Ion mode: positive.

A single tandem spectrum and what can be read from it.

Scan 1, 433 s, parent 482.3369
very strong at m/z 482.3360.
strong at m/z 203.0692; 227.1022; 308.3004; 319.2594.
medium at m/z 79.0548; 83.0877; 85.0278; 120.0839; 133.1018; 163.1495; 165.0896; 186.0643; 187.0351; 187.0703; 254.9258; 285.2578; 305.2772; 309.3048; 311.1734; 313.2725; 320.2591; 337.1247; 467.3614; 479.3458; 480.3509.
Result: By mass alone: 133.1018 C10H13+, 79.0548 C6H7+.
